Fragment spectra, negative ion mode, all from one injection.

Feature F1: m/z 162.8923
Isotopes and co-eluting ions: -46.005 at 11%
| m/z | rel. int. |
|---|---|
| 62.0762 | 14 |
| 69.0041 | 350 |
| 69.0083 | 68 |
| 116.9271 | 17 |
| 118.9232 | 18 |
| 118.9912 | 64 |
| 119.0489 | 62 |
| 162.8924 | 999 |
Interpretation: Reads as inorganic or metal-containing ion. This scan alone may not settle the call. Retention time: 25.0 min. Collision energy 21.5.

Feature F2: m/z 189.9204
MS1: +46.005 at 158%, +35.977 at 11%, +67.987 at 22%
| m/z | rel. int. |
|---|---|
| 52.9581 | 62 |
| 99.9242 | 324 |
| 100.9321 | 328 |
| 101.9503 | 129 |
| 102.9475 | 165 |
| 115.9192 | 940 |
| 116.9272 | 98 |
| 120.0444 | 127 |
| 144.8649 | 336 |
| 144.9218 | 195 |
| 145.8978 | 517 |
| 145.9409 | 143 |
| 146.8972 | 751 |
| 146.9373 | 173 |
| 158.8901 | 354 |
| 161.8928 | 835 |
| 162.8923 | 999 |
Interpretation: Reads as inorganic or metal-containing ion. Retention time: 25.0 min. Collision energy 21.5.

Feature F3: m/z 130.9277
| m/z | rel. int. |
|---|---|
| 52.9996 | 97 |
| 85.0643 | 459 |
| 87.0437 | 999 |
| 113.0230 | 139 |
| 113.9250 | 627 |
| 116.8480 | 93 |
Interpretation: Reads as inorganic or metal-containing ion. This scan alone may not settle the call. The spectrum may be mixed. Retention time: 25.0 min. Collision energy 21.5.

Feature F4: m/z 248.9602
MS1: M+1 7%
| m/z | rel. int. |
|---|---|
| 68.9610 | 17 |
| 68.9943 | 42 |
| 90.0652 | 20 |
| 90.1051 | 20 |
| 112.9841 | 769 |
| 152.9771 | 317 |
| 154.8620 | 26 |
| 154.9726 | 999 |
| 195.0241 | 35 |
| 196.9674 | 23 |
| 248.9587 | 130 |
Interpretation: Reads as inorganic or metal-containing ion. Retention time: 25.0 min. Collision energy 21.5.

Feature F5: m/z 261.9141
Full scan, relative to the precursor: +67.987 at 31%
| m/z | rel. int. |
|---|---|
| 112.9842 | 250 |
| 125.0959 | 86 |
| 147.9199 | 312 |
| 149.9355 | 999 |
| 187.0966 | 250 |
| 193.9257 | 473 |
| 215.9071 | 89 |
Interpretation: Reads as inorganic or metal-containing ion. Retention time: 25.0 min. Collision energy 21.5.

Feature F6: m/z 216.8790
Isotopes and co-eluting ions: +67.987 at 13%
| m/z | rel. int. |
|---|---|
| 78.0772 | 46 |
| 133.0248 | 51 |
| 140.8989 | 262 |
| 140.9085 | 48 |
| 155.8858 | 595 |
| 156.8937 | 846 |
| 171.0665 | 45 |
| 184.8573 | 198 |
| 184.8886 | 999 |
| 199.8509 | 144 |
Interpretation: Reads as inorganic or metal-containing ion. Retention time: 25.1 min. Collision energy 21.5.

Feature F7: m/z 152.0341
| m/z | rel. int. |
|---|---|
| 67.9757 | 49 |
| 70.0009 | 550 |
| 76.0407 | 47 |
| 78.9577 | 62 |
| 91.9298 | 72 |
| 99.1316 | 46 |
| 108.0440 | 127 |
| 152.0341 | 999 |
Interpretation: Reads as inorganic or metal-containing ion. This scan alone may not settle the call. Retention time: 25.2 min. Collision energy 21.5.

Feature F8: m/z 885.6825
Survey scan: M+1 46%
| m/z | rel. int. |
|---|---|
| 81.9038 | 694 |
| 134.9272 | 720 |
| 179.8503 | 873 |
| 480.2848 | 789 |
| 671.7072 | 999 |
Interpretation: Tentative composition C54H93O9-. This scan alone may not settle the call. Some main peaks are unassigned, so the spectrum may be mixed. Retention time: 25.1 min. Collision energy 21.5.

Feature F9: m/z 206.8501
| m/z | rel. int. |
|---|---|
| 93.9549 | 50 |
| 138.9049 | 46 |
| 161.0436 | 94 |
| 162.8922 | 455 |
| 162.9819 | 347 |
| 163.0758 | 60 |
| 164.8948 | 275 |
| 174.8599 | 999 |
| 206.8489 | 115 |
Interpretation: Reads as inorganic or metal-containing ion. The spectrum may be mixed. Retention time: 25.1 min. Collision energy 21.5.

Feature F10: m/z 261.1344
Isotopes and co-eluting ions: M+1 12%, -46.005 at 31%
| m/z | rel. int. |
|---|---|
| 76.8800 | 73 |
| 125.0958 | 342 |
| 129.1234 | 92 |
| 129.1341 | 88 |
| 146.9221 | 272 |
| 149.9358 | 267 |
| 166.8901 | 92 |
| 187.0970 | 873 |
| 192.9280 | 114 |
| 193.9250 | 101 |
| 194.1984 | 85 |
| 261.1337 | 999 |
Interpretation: Ion formula C12H21O6-; adduct and structure open. Retention time: 25.2 min. Collision energy 21.5.

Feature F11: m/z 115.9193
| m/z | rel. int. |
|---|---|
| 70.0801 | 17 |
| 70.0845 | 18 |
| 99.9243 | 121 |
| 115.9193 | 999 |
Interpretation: Reads as inorganic or metal-containing ion. This scan alone may not settle the call. Retention time: 25.0 min. Collision energy 21.5.

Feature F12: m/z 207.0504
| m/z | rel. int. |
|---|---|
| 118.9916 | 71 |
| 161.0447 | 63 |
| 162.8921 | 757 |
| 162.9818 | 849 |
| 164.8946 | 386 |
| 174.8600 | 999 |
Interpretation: Reads as inorganic or metal-containing ion. The spectrum may be mixed. Retention time: 25.0 min. Collision energy 21.5.

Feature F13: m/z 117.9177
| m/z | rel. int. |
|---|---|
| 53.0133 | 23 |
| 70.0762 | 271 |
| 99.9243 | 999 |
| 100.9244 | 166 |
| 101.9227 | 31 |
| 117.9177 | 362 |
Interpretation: Reads as inorganic or metal-containing ion. This scan alone may not settle the call. The spectrum may be mixed. Retention time: 25.0 min. Collision energy 21.5.

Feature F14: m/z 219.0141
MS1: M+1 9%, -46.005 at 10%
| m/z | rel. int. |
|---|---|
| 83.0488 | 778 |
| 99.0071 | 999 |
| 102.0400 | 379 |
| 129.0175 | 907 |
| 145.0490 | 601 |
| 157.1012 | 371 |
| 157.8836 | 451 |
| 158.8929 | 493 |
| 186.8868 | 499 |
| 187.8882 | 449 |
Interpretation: Reads as inorganic or metal-containing ion. This scan alone may not settle the call. Retention time: 25.2 min. Collision energy 21.5.

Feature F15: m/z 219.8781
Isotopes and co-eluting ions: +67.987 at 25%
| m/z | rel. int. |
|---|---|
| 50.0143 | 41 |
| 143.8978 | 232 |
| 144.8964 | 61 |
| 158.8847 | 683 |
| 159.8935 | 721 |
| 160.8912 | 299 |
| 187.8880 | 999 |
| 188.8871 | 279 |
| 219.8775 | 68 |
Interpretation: Reads as inorganic or metal-containing ion. Retention time: 25.1 min. Collision energy 21.5.

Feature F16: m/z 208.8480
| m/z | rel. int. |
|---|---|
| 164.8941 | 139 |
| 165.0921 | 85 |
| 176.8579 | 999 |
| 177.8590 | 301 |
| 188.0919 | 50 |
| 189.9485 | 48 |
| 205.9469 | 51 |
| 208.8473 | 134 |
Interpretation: Reads as inorganic or metal-containing ion. Retention time: 25.1 min. Collision energy 21.5.

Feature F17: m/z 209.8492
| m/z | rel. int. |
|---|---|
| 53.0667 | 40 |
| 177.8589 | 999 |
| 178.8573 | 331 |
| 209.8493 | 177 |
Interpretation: Reads as inorganic or metal-containing ion. This scan alone may not settle the call. Retention time: 25.1 min. Collision energy 21.5.

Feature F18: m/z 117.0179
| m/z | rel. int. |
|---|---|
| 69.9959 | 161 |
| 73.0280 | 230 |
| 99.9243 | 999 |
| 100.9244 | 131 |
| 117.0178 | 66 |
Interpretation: Reads as inorganic or metal-containing ion. The spectrum may be mixed. Retention time: 25.0 min. Collision energy 21.5.

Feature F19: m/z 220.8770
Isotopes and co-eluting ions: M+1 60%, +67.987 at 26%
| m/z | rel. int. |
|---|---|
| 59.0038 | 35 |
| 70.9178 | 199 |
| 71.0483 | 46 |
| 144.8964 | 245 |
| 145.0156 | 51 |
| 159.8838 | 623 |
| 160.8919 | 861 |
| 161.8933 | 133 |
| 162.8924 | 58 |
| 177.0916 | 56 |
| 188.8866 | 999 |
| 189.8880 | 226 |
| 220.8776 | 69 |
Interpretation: Reads as inorganic or metal-containing ion. Retention time: 25.0 min. Collision energy 21.5.

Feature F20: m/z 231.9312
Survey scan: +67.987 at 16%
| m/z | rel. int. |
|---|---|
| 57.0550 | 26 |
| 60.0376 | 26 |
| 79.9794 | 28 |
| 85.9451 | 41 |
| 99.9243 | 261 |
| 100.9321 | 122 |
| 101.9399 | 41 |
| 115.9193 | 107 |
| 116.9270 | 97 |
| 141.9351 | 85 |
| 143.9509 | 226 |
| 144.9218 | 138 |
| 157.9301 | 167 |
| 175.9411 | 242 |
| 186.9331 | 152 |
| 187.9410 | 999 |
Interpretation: Reads as inorganic or metal-containing ion. Retention time: 25.1 min. Collision energy 21.5.

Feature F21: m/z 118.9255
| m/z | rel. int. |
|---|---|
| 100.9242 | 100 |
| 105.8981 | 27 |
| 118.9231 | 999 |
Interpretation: Reads as inorganic or metal-containing ion. This scan alone may not settle the call. The spectrum may be mixed. Retention time: 25.1 min. Collision energy 21.5.

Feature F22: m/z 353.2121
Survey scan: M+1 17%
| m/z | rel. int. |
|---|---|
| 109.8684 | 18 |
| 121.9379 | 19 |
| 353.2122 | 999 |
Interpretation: Tentative composition C23H29O3-. This scan alone may not settle the call. Retention time: 25.0 min. Collision energy 21.5.

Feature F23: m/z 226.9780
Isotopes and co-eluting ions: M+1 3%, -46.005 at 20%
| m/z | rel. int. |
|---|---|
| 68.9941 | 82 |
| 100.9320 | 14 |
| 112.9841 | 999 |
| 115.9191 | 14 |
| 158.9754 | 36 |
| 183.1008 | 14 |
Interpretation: Reads as inorganic or metal-containing ion. This scan alone may not settle the call. Retention time: 25.0 min. Collision energy 21.5.

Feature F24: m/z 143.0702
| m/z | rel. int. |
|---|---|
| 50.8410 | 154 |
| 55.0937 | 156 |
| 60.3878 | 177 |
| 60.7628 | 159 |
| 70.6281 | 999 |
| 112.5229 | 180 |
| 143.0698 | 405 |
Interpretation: Reads as inorganic or metal-containing ion. This scan alone may not settle the call. The spectrum may be mixed. Retention time: 25.2 min. Collision energy 21.5.

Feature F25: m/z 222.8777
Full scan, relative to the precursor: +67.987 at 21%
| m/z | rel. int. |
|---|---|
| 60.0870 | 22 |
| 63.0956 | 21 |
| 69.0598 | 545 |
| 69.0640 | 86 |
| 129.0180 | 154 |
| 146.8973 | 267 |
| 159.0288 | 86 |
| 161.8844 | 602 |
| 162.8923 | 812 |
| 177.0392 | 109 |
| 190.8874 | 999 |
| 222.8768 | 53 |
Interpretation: Reads as inorganic or metal-containing ion. Retention time: 25.0 min. Collision energy 21.5.

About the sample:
Organism or sample type: Solanum lycopersicum
Acquired on: Thermo Q Exactive Plus Orbitrap
Sample: extract: isopropanol/chloroform/methanol lipid extraction; strain: Moneymaker; treatment: hypoxia (48 h waterlogging); method: C30 reversed phase, negative mode; material: roots
Study: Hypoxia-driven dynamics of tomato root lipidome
